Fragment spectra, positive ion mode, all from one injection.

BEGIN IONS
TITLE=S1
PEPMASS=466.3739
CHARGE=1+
85.1013 61 C6H13+
89.0598 181
103.0754 36
117.0547 999 C5H9O3+
118.0580 252
133.0859 111
134.0893 36
161.0811 80 C7H13O4+
267.1437 117 C11H23O7+
268.1472 106
END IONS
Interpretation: Tentatively CCCCCCCCCCCCCOCCOCCOCCOCCOCC(=O)OC or a related isomer (C24H48O7, [M+NH4]+). It comes off at 680 s.
Structure candidates for C24H48O7 [M+NH4]+, most likely first: 0.60 CCCCCCCCCCCCCOCCOCCOCCOCCOCC(=O)OC; 0.40 other

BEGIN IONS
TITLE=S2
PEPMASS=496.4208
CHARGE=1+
83.0857 39
85.1014 157 C6H13+
89.0598 999
97.1011 53 C7H13+
133.0860 639
177.1123 247
283.1752 228 C12H27O7+
285.2776 74
447.3524 68
479.3943 255 C26H55O7+ loss of NH3
END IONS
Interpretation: Tentatively 3,6,9,12,15,18-Hexaoxadotriacontan-1-ol, CCCCCCCCCCCCCCOCCOCCOCCOCCOCCOCCO or a related isomer (C26H54O7, [M+NH4]+). It comes off at 680 s.
Structure candidates for C26H54O7 [M+NH4]+, most likely first: 0.59 3,6,9,12,15,18-Hexaoxadotriacontan-1-ol, CCCCCCCCCCCCCCOCCOCCOCCOCCOCCOCCO; 0.41 other

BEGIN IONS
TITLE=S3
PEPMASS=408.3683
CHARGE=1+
85.1014 161 C6H13+
89.0598 999
97.1013 35
107.0704 77 C4H11O3+
133.0860 461
151.0966 66 C6H15O4+
177.1123 122
195.1229 410 C8H19O5+
285.2789 35
391.3422 387 C22H47O5+ loss of NH3
END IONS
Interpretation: Tentatively 2-[2-[2-(2-tetradecoxyethoxy)ethoxy]ethoxy]ethanol, CCCCCCCCCCCCCCOCCOCCOCCOCCO or a related isomer (C22H46O5, [M+NH4]+). It comes off at 680 s.
Structure candidates for C22H46O5 [M+NH4]+, most likely first: 0.69 2-[2-[2-(2-tetradecoxyethoxy)ethoxy]ethoxy]ethanol, CCCCCCCCCCCCCCOCCOCCOCCOCCO; 0.31 other

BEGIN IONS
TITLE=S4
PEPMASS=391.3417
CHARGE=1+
85.1013 153 C6H13+
89.0598 999
97.1013 43 C7H13+
107.0704 68 C4H11O3+
133.0861 372
151.0965 66 C6H15O4+
177.1125 86
195.1228 233 C8H19O5+
359.2585 58
391.3394 45 precursor
END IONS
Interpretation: Tentatively 2-[2-[2-(2-tetradecoxyethoxy)ethoxy]ethoxy]ethanol, CCCCCCCCCCCCCCOCCOCCOCCOCCO or a related isomer (C22H46O5, [M+H]+). It comes off at 681 s.
Structure candidates for C22H46O5 [M+H]+, most likely first: 0.70 2-[2-[2-(2-tetradecoxyethoxy)ethoxy]ethoxy]ethanol, CCCCCCCCCCCCCCOCCOCCOCCOCCO; 0.30 other

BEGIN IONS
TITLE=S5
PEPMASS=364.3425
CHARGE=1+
85.1013 156 C6H13+
89.0598 999
107.0704 64 C4H11O3+
133.0860 300
151.0967 726 C6H15O4+
304.2715 37
332.2666 150
347.3160 178 C20H43O4+ loss of NH3
END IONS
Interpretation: Tentatively 2-[2-(2-tetradecoxyethoxy)ethoxy]ethanol, CCCCCCCCCCCCCCOCCOCCOCCO or a related isomer (C20H42O4, [M+NH4]+). It comes off at 682 s.
Structure candidates for C20H42O4 [M+NH4]+, most likely first: 0.61 2-[2-(2-tetradecoxyethoxy)ethoxy]ethanol, CCCCCCCCCCCCCCOCCOCCOCCO; 0.39 other

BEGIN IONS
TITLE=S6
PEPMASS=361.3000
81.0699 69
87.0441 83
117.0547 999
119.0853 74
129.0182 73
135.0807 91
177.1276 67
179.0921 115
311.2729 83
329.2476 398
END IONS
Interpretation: Small ions: 135.0807 C9H11O+, 129.0182 C5H5O4+, 119.0853 C9H11+, 117.0547 C5H9O3+, 87.0441 C4H7O2+, 81.0699 C6H9+. It comes off at 683 s.

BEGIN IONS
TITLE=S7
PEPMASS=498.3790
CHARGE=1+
81.0703 396 C6H9+
95.0856 308 C7H11+
123.0803 560 C8H11O+
129.0909 263 C7H13O2+
135.0803 433 C9H11O+
177.1275 818 C12H17O+
199.1698 250 C12H23O2+
331.2264 285
417.3000 999 C26H41O4+ loss of C2H11NO2
449.3264 494 C27H45O5+ loss of CH7NO
END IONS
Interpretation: Likely formula C28H48O6 ([M+NH4]+, ion C28H52NO6+). It comes off at 683 s.

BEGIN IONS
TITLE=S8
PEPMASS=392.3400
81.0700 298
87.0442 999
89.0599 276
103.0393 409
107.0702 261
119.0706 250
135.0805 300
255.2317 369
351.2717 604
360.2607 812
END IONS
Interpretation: Small ions: 135.0805 C9H11O+, 119.0706 C5H11O3+, 107.0702 C4H11O3+, 103.0393 C4H7O3+, 89.0599 C4H9O2+, 87.0442 C4H7O2+, 81.0700 C6H9+. It comes off at 684 s.

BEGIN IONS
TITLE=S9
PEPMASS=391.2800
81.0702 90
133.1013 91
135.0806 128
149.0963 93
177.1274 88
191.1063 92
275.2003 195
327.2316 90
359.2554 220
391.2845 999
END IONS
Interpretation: Small ions: 149.0963 C10H13O+, 135.0806 C9H11O+, 133.1013 C10H13+, 81.0702 C6H9+. It comes off at 684 s.

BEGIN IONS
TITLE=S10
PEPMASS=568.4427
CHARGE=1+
85.1013 179 C6H13+
87.0443 266 C4H7O2+
89.0598 615 C4H9O2+
103.0390 999 C4H7O3+
103.0753 198 C5H11O2+
117.0546 505 C5H9O3+
131.0704 145 C6H11O3+
133.0860 479 C6H13O3+
147.0656 102 C6H11O4+
341.1807 106 C14H29O9+
END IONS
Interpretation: Tentatively CCCCCCCCCCCCCCCOCCOCCOCCOCCOCCOCCOCC(=O)O or a related isomer (C29H58O9, [M+NH4]+). It comes off at 684 s.
Structure candidates for C29H58O9 [M+NH4]+, most likely first: 0.67 CCCCCCCCCCCCCCCOCCOCCOCCOCCOCCOCCOCC(=O)O; 0.33 other

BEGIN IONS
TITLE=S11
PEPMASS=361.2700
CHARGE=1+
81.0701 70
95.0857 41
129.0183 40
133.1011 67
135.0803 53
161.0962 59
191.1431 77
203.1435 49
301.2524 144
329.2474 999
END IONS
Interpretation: Small ions: 135.0803 C9H11O+, 133.1011 C10H13+, 81.0701 C6H9+. It comes off at 686 s.

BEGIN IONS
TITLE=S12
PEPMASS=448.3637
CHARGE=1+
83.0493 107 C5H7O+
101.0598 438 C5H9O2+
111.0442 556 C6H7O2+
115.1118 343 C7H15O+
117.0911 104 C6H13O2+
129.0547 524 C6H9O3+
147.0653 381 C6H11O4+
173.1538 533 C10H21O2+
187.0967 310 C9H15O4+
299.2216 999
END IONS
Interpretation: Likely formula C24H46O6 ([M+NH4]+, ion C24H50NO6+). It comes off at 687 s.

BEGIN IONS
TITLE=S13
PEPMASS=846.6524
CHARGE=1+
99.0803 31
101.0958 120 C6H13O+
115.0757 52 C6H11O2+
115.1119 680 C7H15O+
117.0910 428 C6H13O2+
173.1537 999 C10H21O2+
175.1328 127 C9H19O3+
231.1969 55
335.6872 34
447.3450 58
END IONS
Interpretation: Likely formula C43H88O14 ([M+NH4]+, ion C43H92NO14+). It comes off at 687 s.
Structure candidates for C43H88O14 [M+NH4]+, most likely first: 0.17 CCCCOCC(C)OCC(C)OCC(C)OCC(C)OCC(C)OCC(C)OCC(C)OCC(C)OCC(C)OCC(C)OCC(C)OCC(C)OCC(C)O (in silico); 0.09 CCCCOC(C)COC(C)COC(C)COC(C)COC(C)COC(C)COC(C)COC(C)COC(C)COC(C)COC(C)COC(C)COC(C)CO; 0.74 other

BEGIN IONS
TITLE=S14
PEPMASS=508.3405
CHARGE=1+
83.0493 58 C5H7O+
95.0856 53 C7H11+
97.0649 57 C6H9O+
111.0441 424 C6H7O2+
115.0754 304 C6H11O2+
129.0546 192 C6H9O3+
143.0703 581 C7H11O3+
161.0809 999 C7H13O4+
245.2265 101 C18H29+
263.2369 108 C18H31O+
END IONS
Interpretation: Tentative composition C27H51KNO5+. Another ion of the same compound would help confirm this. It comes off at 689 s.

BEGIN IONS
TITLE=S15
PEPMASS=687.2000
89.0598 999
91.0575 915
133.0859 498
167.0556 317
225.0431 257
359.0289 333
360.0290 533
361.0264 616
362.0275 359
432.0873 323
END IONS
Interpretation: Small ions: 133.0859 C6H13O3+, 89.0598 C4H9O2+. It comes off at 690 s.

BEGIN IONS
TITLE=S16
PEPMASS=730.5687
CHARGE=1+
85.1013 202 C6H13+
87.0439 90 C4H7O2+
89.0598 999 C4H9O2+
97.1012 67 C7H13+
117.0911 81 C6H13O2+
133.0860 514 C6H13O3+
177.1123 140 C8H17O4+
299.2945 38
END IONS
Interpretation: Tentatively CCCCCCCCCCCCCCCOCCOCCOCCOCCOCCOCCOCCOCCOCCOCCOCCO or a related isomer (C37H76O12, [M+NH4]+). It comes off at 690 s.
Structure candidates for C37H76O12 [M+NH4]+, most likely first: 0.41 CCCCCCCCCCCCCCCOCCOCCOCCOCCOCCOCCOCCOCCOCCOCCOCCO; 0.59 other

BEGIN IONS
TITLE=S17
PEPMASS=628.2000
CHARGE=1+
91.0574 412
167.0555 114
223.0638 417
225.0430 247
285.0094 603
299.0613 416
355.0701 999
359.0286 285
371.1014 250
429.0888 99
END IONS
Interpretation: Likely siloxane background ion. It comes off at 691 s.

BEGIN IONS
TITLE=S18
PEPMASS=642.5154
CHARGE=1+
83.0856 64 C6H11+
85.1013 162 C6H13+
87.0442 52 C4H7O2+
89.0598 999 C4H9O2+
97.1012 58 C7H13+
117.0909 73 C6H13O2+
133.0860 663 C6H13O3+
177.1122 199 C8H17O4+
299.2938 80 C19H39O2+
625.4898 59 C33H69O10+ loss of NH3
END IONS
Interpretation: Tentatively CCCCCCCCCCCCCCCOCCOCCOCCOCCOCCOCCOCCOCCOCCO or a related isomer (C33H68O10, [M+NH4]+). It comes off at 692 s.
Structure candidates for C33H68O10 [M+NH4]+, most likely first: 0.51 CCCCCCCCCCCCCCCOCCOCCOCCOCCOCCOCCOCCOCCOCCO; 0.49 other

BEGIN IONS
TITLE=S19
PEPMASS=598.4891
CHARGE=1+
85.1013 170 C6H13+
89.0598 999
97.1012 55 C7H13+
117.0910 64 C6H13O2+
133.0860 708
177.1121 268
221.1382 55
299.2932 77
371.2282 81 C16H35O9+
581.4633 94 C31H65O9+ loss of NH3
END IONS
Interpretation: Tentatively CCCCCCCCCCCCCCCOCCOCCOCCOCCOCCOCCOCCOCCO or a related isomer (C31H64O9, [M+NH4]+). Likely class: Organooxygen compounds. It comes off at 693 s.
Structure candidates for C31H64O9 [M+NH4]+, most likely first: 0.68 CCCCCCCCCCCCCCCOCCOCCOCCOCCOCCOCCOCCOCCO; 0.32 other

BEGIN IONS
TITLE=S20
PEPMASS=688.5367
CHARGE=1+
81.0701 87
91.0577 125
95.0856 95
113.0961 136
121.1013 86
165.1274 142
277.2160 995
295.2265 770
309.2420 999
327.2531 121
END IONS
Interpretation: Ranked ion formulas (unconfirmed): C38H74NO9+ (92% of fragment height). If right, neutral C38H73NO9, [M+H]+. If C38H74NO9+: assigned ions: 327.2531 C19H35O4+, 309.2420 C19H33O3+, 295.2265 C18H31O3+, 277.2160 C18H29O2+, 165.1274 C11H17O+, 121.1013 C9H13+, 113.0961 C7H13O+, 95.0856 C7H11+, 81.0701 C6H9+. It comes off at 693 s.

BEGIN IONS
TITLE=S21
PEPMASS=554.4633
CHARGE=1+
85.1013 187 C6H13+
89.0598 999
111.0442 189 C6H7O2+
115.0754 121 C6H11O2+
133.0860 590
143.0703 281 C7H11O3+
161.0810 495 C7H13O4+
177.1125 192
245.2266 142 C18H29+
327.2016 122 C14H31O8+
END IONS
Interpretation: Tentatively CCCCCCCCCCCCCCCOCCOCCOCCOCCOCCOCCOCCO or a related isomer (C29H60O8, [M+NH4]+). It comes off at 694 s.
Structure candidates for C29H60O8 [M+NH4]+, most likely first: 0.27 CCCCCCCCCCCCCCCOCCOCCOCCOCCOCCOCCOCCO; 0.73 other

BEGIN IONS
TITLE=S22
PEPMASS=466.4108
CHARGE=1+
83.0857 37
85.1014 168 C6H13+
89.0598 999
97.1012 54 C7H13+
133.0860 604
151.0966 55 C6H15O4+
177.1123 122
195.1229 39
239.1490 261 C10H23O6+
449.3838 233 C25H53O6+ loss of NH3
END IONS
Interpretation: Tentatively CCCCCCCCCCCCCCCOCCOCCOCCOCCOCCO or a related isomer (C25H52O6, [M+NH4]+). It comes off at 695 s.
Structure candidates for C25H52O6 [M+NH4]+, most likely first: 0.54 CCCCCCCCCCCCCCCOCCOCCOCCOCCOCCO; 0.46 other

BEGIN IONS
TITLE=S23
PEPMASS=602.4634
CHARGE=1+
81.0700 171 C6H9+
95.0856 157 C7H11+
113.0960 205 C7H13O+
121.1013 190 C9H13+
129.0546 194 C6H9O3+
147.0651 230 C6H11O4+
165.1279 192 C11H17O+
277.2160 999 C18H29O2+
295.2267 759 C18H31O3+
309.2420 813 C19H33O3+
END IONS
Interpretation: Tentative composition C33H64NO8+. It comes off at 695 s.

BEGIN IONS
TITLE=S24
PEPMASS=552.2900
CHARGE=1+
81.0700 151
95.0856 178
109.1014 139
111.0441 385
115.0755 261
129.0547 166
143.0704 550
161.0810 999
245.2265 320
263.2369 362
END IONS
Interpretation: Small ions: 161.0810 C7H13O4+, 143.0704 C7H11O3+, 129.0547 C6H9O3+, 115.0755 C6H11O2+, 111.0441 C6H7O2+, 109.1014 C8H13+, 95.0856 C7H11+, 81.0700 C6H9+. It comes off at 696 s.

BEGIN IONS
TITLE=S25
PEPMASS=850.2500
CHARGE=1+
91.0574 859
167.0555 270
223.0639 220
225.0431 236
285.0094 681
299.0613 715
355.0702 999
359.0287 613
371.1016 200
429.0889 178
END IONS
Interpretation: Likely siloxane background ion. It comes off at 696 s.

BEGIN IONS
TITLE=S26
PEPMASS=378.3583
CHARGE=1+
85.1013 155 C6H13+
89.0598 999
107.0703 71 C4H11O3+
133.0860 283
151.0966 803 C6H15O4+
361.3316 154 C21H45O4+ loss of NH3
END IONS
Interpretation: Tentatively 2-[2-(2-pentadecoxyethoxy)ethoxy]ethanol, CCCCCCCCCCCCCCCOCCOCCOCCO or a related isomer (C21H44O4, [M+NH4]+). It comes off at 696 s.
Structure candidates for C21H44O4 [M+NH4]+, most likely first: 0.66 2-[2-(2-pentadecoxyethoxy)ethoxy]ethanol, CCCCCCCCCCCCCCCOCCOCCOCCO; 0.34 other

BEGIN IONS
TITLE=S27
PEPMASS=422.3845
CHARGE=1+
85.1012 132 C6H13+
89.0598 999
107.0704 68 C4H11O3+
117.0548 67 C5H9O3+
133.0860 435
177.1127 122
195.1229 460 C8H19O5+
201.1116 65
405.3578 423 C23H49O5+ loss of NH3
END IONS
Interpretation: Tentatively 2-[2-[2-(2-pentadecoxyethoxy)ethoxy]ethoxy]ethanol, CCCCCCCCCCCCCCCOCCOCCOCCOCCO or a related isomer (C23H48O5, [M+NH4]+). It comes off at 696 s.
Structure candidates for C23H48O5 [M+NH4]+, most likely first: 0.69 2-[2-[2-(2-pentadecoxyethoxy)ethoxy]ethoxy]ethanol, CCCCCCCCCCCCCCCOCCOCCOCCOCCO; 0.31 other

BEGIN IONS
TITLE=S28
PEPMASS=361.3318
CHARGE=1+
83.0855 39
85.1014 193 C6H13+
89.0598 999
107.0703 56 C4H11O3+
129.0185 102
133.0860 178
151.0967 352 C6H15O4+
185.0809 44
END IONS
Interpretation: Likely 2-[2-(2-pentadecoxyethoxy)ethoxy]ethanol, CCCCCCCCCCCCCCCOCCOCCOCCO or a close isomer (C21H44O4, [M+H]+). It comes off at 697 s.
Structure candidates for C21H44O4 [M+H]+, most likely first: 0.74 2-[2-(2-pentadecoxyethoxy)ethoxy]ethanol, CCCCCCCCCCCCCCCOCCOCCOCCO; 0.26 other

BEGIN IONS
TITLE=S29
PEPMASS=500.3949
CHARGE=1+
81.0701 86 C6H9+
87.0806 78 C5H11O+
95.0856 166 C7H11+
135.0805 357 C9H11O+
161.1332 79 C12H17+
177.1274 999 C12H17O+
179.1435 73 C12H19O+
333.2423 587
419.3159 779 C26H43O4+ loss of C2H11NO2
451.3420 401 C27H47O5+ loss of CH7NO
END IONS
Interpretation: Likely formula C28H50O6 ([M+NH4]+, ion C28H54NO6+). It comes off at 697 s.

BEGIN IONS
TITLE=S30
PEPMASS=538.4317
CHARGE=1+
85.1012 123 C6H13+
89.0598 183
103.0391 77 C4H7O3+
117.0547 999 C5H9O3+
133.0858 106
161.0809 94 C7H13O4+
283.2836 72
311.1688 95
447.3451 57
538.4324 58 precursor
END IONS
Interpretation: Likely CCCCCCCCCCCCCCCOCCOCCOCCOCCOCCOCC(=O)OC or a close isomer (C28H56O8, [M+NH4]+). It comes off at 698 s.
Structure candidates for C28H56O8 [M+NH4]+, most likely first: 0.71 CCCCCCCCCCCCCCCOCCOCCOCCOCCOCCOCC(=O)OC; 0.29 other

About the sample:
Source given for the study: environmental samples
MS platform: Q Exactive
Setting: coral reef, Moorea
Extract: solid-phase extraction (PPL)
Material: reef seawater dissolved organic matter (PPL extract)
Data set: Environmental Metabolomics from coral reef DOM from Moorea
